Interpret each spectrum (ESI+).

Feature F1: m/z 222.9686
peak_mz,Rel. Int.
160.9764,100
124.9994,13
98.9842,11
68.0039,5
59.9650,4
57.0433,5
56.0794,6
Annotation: Best ion formula, uncertain: C4H10Cl2O4P+. Class: Organic phosphoric acids and derivatives. May be an in-source fragment. (p = 0.71). RT = 27.5 min

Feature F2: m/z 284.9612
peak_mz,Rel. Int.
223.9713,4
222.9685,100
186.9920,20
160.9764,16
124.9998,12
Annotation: [M+H]+ of C6H12Cl3O4P; a weak lead is Tris(2-chloroethyl) phosphate, O=P(OCCCl)(OCCCl)OCCCl or something close to it. (p = 0.55). RT = 27.8 min.
Chance of each structure for C6H12Cl3O4P [M+H]+: Tris(2-chloroethyl) phosphate, O=P(OCCCl)(OCCCl)OCCCl: 0.43 | other: 0.57

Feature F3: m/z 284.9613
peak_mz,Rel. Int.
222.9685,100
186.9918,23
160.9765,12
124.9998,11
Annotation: Best ion formula, uncertain: C6H13Cl3O4P+. The call may need more than this one scan. (p = 0.82). RT = 28.0 min.
Chance of each structure for C6H12Cl3O4P [M+H]+: Tris(2-chloroethyl) phosphate, O=P(OCCCl)(OCCCl)OCCCl: 0.51 | other: 0.49

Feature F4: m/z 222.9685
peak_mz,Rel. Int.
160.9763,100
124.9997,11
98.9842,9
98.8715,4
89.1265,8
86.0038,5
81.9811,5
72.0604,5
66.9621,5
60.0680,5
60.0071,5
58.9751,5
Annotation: Best ion formula, uncertain: C4H10Cl2O4P+. Class: Organic phosphoric acids and derivatives. May be an in-source fragment. (p = 0.71). RT = 28.1 min

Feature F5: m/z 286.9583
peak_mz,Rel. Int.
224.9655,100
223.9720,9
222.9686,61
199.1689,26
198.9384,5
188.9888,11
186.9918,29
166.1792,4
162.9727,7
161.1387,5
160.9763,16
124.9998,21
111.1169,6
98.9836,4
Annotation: Composition C6H13Cl3O4P+; not identified further. The selected precursor is its M+2 isotope peak. RT = 28.1 min

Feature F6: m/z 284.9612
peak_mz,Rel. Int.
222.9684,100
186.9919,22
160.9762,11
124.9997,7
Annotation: Best ion formula, uncertain: C6H13Cl3O4P+. The call may need more than this one scan. (p = 0.82). RT = 28.1 min.
Chance of each structure for C6H12Cl3O4P [M+H]+: Tris(2-chloroethyl) phosphate, O=P(OCCCl)(OCCCl)OCCCl: 0.51 | other: 0.49

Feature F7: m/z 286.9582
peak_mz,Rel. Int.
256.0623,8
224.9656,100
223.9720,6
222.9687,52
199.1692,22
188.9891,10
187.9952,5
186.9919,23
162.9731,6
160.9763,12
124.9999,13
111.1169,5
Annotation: Likely inorganic or metal-containing ion. (p = 0.80). RT = 28.3 min

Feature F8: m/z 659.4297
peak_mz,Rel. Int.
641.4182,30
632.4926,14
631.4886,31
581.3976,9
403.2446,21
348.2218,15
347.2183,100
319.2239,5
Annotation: Composition C42H59O6+; not identified further. A better scan would help confirm this. RT = 29.4 min

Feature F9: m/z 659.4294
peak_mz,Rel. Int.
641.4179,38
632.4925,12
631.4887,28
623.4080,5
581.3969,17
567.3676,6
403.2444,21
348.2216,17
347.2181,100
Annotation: Composition C42H59O6+; not identified further. A better scan would help confirm this. Some main peaks are unassigned, so the spectrum may be mixed. RT = 29.5 min

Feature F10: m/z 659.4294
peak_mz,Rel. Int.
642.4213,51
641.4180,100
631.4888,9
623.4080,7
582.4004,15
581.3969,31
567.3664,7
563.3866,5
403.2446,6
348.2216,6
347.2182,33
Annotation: Composition C42H59O6+; not identified further. RT = 29.5 min

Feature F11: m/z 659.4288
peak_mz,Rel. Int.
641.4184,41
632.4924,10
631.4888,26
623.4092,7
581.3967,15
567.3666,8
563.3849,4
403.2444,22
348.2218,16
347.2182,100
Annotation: Composition C42H59O6+; not identified further. A better scan would help confirm this. RT = 29.5 min

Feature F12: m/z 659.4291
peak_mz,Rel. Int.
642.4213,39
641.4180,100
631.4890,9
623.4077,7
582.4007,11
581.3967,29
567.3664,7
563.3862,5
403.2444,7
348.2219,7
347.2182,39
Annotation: Composition C42H59O6+; not identified further. RT = 29.6 min

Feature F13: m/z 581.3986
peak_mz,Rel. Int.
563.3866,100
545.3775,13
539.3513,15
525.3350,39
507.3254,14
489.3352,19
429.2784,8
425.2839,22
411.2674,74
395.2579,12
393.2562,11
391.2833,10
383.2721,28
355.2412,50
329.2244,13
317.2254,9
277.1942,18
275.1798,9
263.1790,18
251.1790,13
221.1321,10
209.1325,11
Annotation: Likely formula C40H52O3 ([M+H]+, ion C40H53O3+). Class: Prenol lipids. (p = 0.76). RT = 29.7 min.
Annotated peaks: 545.3775 = C40H49O+ (2 H2O lost) | 539.3513 = C37H47O3+ (C3H6 lost) | 525.3350 = C36H45O3+ (C4H8 lost) | 507.3254 = C36H43O2+ (C4H10O lost) | 489.3352 = C33H45O3+ (C7H8 lost) | 429.2784 = C30H37O2+ | 425.2839 = C31H37O+ | 411.2674 = C30H35O+ | 395.2579 = C26H35O3+ | 355.2412 = C27H31+ | 317.2254 = C24H29+ | 277.1942 = C21H25+ | 275.1798 = C21H23+ | 263.1790 = C20H23+ | 251.1790 = C19H23+ | 221.1321 = C17H17+ | 209.1325 = C16H17+

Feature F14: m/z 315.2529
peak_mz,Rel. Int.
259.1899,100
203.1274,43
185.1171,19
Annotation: Likely Dibutyl sebacate, CCCCOC(=O)CCCCCCCCC(=O)OCCCC (C18H34O4, [M+H]+). Class: Fatty Acyls. (p = 0.87). RT = 30.3 min.
Chance of each structure for C18H34O4 [M+H]+: Dibutyl sebacate, CCCCOC(=O)CCCCCCCCC(=O)OCCCC: 0.87 | other: 0.13
Annotated peaks: 259.1899 = C14H27O4+ (C4H8 lost) | 203.1274 = C10H19O4+ | 185.1171 = C10H17O3+

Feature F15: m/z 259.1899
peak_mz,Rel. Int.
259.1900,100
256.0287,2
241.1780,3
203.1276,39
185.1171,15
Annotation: Likely formula C14H26O4 ([M+H]+, ion C14H27O4+). A better scan would help confirm this. (p = 0.78). RT = 30.3 min.
Chance of each structure for C14H26O4 [M+H]+: dibutyladipate, CCCCOC(=O)CCCCC(=O)OCCCC: 0.08 | Diisobutyl adipate, CC(C)COC(=O)CCCCC(=O)OCC(C)C: 0.04 | 10-butoxy-10-oxodecanoic acid, CCCCOC(=O)CCCCCCCCC(=O)O (in silico): 0.03 | other: 0.85
Annotated peaks: 259.1900 = C14H27O4+ (precursor) | 203.1276 = C10H19O4+ (C4H8 lost) | 185.1171 = C10H17O3+ (C4H10O lost)

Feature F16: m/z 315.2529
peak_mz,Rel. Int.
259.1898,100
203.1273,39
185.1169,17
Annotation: Likely Dibutyl sebacate, CCCCOC(=O)CCCCCCCCC(=O)OCCCC (C18H34O4, [M+H]+). Class: Fatty Acyls. (p = 0.87). RT = 30.5 min.
Chance of each structure for C18H34O4 [M+H]+: Dibutyl sebacate, CCCCOC(=O)CCCCCCCCC(=O)OCCCC: 0.87 | other: 0.13
Annotated peaks: 259.1898 = C14H27O4+ (C4H8 lost) | 203.1273 = C10H19O4+ | 185.1169 = C10H17O3+

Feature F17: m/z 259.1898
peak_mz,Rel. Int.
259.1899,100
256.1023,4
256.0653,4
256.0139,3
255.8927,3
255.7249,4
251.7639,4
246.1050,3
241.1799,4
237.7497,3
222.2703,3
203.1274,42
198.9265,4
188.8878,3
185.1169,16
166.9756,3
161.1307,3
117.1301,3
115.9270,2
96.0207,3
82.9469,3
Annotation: Likely formula C14H26O4 ([M+H]+, ion C14H27O4+). A better scan would help confirm this. (p = 0.77). RT = 30.5 min.
Chance of each structure for C14H26O4 [M+H]+: dibutyladipate, CCCCOC(=O)CCCCC(=O)OCCCC: 0.07 | Diisobutyl adipate, CC(C)COC(=O)CCCCC(=O)OCC(C)C: 0.03 | 10-butoxy-10-oxodecanoic acid, CCCCOC(=O)CCCCCCCCC(=O)O (in silico): 0.03 | other: 0.87
Annotated peaks: 259.1899 = C14H27O4+ (precursor) | 241.1799 = C14H25O3+ (H2O lost) | 203.1274 = C10H19O4+ (C4H8 lost) | 185.1169 = C10H17O3+ (C4H10O lost)

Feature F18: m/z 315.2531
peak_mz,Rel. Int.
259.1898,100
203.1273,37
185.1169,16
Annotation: Likely Dibutyl sebacate, CCCCOC(=O)CCCCCCCCC(=O)OCCCC (C18H34O4, [M+H]+). Class: Fatty Acyls. (p = 0.87). RT = 30.6 min.
Chance of each structure for C18H34O4 [M+H]+: Dibutyl sebacate, CCCCOC(=O)CCCCCCCCC(=O)OCCCC: 0.87 | other: 0.13
Annotated peaks: 259.1898 = C14H27O4+ (C4H8 lost) | 203.1273 = C10H19O4+ | 185.1169 = C10H17O3+

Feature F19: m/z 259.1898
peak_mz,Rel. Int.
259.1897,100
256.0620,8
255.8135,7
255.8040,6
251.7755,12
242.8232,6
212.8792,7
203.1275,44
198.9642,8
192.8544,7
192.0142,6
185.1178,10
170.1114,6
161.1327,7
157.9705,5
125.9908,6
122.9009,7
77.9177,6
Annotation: Best ion formula, uncertain: C14H27O4+. A better scan would help confirm this. RT = 30.6 min

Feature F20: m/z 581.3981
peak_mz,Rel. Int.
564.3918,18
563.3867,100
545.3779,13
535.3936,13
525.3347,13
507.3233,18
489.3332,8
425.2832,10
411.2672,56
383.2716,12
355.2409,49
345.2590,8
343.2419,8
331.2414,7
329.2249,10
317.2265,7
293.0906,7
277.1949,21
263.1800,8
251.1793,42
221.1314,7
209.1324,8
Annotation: Likely formula C40H52O3 ([M+H]+, ion C40H53O3+). Class: Prenol lipids. (p = 0.75). RT = 32.1 min.
Annotated peaks: 563.3867 = C40H51O2+ (H2O lost) | 545.3779 = C40H49O+ (2 H2O lost) | 535.3936 = C39H51O+ (CH2O2 lost) | 525.3347 = C36H45O3+ (C4H8 lost) | 425.2832 = C31H37O+ | 411.2672 = C30H35O+ | 343.2419 = C26H31+ | 331.2414 = C25H31+ | 317.2265 = C24H29+ | 277.1949 = C21H25+ | 263.1800 = C20H23+ | 251.1793 = C19H23+ | 209.1324 = C16H17+

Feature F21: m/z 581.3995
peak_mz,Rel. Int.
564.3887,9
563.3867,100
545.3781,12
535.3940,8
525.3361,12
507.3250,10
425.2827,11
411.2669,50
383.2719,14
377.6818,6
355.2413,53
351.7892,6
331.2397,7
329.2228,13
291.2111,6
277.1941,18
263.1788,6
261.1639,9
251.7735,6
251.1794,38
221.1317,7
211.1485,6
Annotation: Likely formula C40H52O3 ([M+H]+, ion C40H53O3+). Class: Prenol lipids. (p = 0.74). RT = 32.3 min.
Annotated peaks: 563.3867 = C40H51O2+ (H2O lost) | 545.3781 = C40H49O+ (2 H2O lost) | 535.3940 = C39H51O+ (CH2O2 lost) | 525.3361 = C36H45O3+ (C4H8 lost) | 507.3250 = C36H43O2+ (C4H10O lost) | 425.2827 = C31H37O+ | 355.2413 = C27H31+ | 291.2111 = C22H27+ | 277.1941 = C21H25+ | 263.1788 = C20H23+ | 261.1639 = C20H21+ | 251.1794 = C19H23+ | 221.1317 = C17H17+ | 211.1485 = C16H19+

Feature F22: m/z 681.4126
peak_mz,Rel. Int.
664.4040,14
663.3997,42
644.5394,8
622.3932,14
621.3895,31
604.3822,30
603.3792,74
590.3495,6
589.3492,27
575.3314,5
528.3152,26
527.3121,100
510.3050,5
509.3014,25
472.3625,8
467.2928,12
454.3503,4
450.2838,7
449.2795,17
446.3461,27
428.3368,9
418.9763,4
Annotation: Likely Fucoxanthin, CC(=O)OC1CC(C)(C)C(=C=CC(C)=CC=CC(C)=CC=CC=C(C)C=CC=C(C)C(=O)CC23OC2(C)CC(O)CC3(C)C)C(C)(O)C1 or a close isomer (C42H58O6, [M+Na]+). Class: Prenol lipids. (p = 0.85). RT = 32.7 min.
Chance of each structure for C42H58O6 [M+Na]+: Fucoxanthin, CC(=O)OC1CC(C)(C)C(=C=CC(C)=CC=CC(C)=CC=CC=C(C)C=CC=C(C)C(=O)CC23OC2(C)CC(O)CC3(C)C)C(C)(O)C1: 0.40 | CC(=O)OC1CC(C)(C)C2(C=CC(C)=CC=CC(C)=CC=CC=C(C)C=CC=C(C)C(=O)CC34OC3(C)CC(O)CC4(C)C)OC2(C)C1: 0.03 | other: 0.57
Annotated peaks: 621.3895 = C40H54NaO4+ (C2H4O2 lost) | 603.3792 = C40H52NaO3+ (C2H6O3 lost) | 589.3492 = C35H50NaO6+ (C7H8 lost) | 527.3121 = C33H44NaO4+ | 509.3014 = C33H42NaO3+ | 467.2928 = C31H40NaO2+

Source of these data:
Source: Saccorhiza polyschides
Mass spectrometer: LTQ Orbitrap
Sample: material: seaweed tissue extract; extract: ethyl acetate
Study: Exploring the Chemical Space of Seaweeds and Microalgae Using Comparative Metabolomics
